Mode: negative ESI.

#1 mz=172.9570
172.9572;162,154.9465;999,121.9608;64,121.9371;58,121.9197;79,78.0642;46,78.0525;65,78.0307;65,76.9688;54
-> Reads as inorganic or metal-containing ion. Eluted at 9.7 min.

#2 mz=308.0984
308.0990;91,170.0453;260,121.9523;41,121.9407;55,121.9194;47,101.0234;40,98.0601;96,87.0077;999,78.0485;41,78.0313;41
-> Ion formula C11H18NO9-; adduct and structure open. A better scan would help confirm this. Eluted at 10.6 min.

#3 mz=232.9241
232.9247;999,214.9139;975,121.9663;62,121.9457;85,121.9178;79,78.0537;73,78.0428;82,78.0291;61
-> Reads as inorganic or metal-containing ion. A better scan would help confirm this. Eluted at 10.6 min.

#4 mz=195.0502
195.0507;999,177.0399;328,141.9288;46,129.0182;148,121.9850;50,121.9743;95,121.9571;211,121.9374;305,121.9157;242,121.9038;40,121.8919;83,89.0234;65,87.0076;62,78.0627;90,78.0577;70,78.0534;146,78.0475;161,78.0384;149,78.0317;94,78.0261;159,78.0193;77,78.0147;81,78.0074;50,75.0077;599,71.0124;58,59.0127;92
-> Ion formula C6H11O7-; adduct and structure open. Eluted at 10.7 min.

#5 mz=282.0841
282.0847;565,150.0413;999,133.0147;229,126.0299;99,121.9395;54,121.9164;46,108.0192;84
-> Likely formula C10H13N5O5 ([M-H]-, ion C10H12N5O5-). A better scan would help confirm this. Eluted at 9.0 min.
Annotated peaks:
- 133.0147 = C4H5O5- loss of C6H7N5
- 150.0413 = C4H8NO5- loss of C6H4N4
- 282.0847 = C10H12N5O5- (precursor)
Chance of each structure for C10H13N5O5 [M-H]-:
- Guanosine, Nc1nc2c(ncn2C2OC(CO)C(O)C2O)c(=O)[nH]1 0.25
- Nc1nc2c(cnn2C2OC(CO)C(O)C2O)c(=O)[nH]1 0.07
- Crotonoside, Nc1nc(O)nc2c1ncn2C1OC(CO)C(O)C1O 0.07
- Nc1nc2c(ncn2CC2OC(O)C(O)C2O)c(=O)[nH]1 0.05
- Nc1nc2nn(C3OC(CO)C(O)C3O)cc2c(=O)[nH]1 0.05
- not listed 0.51

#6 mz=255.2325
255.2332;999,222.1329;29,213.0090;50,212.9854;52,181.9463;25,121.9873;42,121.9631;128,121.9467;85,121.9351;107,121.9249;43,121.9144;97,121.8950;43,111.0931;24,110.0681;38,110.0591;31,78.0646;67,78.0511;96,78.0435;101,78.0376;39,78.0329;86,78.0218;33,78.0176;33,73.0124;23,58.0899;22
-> Best ion formula, uncertain: C16H31O2-. Eluted at 11.0 min.

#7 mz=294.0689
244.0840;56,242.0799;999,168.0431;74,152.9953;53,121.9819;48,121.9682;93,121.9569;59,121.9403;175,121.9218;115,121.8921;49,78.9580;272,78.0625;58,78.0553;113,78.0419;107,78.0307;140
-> Best ion formula, uncertain: C8H20ClNO6P-. What was isolated is the M+2 isotope of that ion. Eluted at 10.8 min.

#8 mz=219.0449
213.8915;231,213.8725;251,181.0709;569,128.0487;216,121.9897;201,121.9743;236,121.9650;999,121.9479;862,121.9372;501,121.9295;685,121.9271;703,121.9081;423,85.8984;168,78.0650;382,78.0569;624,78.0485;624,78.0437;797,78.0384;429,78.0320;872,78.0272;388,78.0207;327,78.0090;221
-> Precursor loses C2H8NO4P to 78.0272. No confident formula. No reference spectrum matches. Eluted at 10.4 min.

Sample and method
Organism: Mus musculus
MS platform: Thermo Q Exactive HF hybrid Orbitrap
Treatment: vehicle (control)
Material: cultured cells
Run details: vehicle: Vehicle; chromatography: HILIC; SeQuant ZIC- pHILIC (150 x 2.1mm, 5um)
Title: Targeting Pancreatic Cancer Metabolic Dependencies through Glutamine Antagonism.
Accession: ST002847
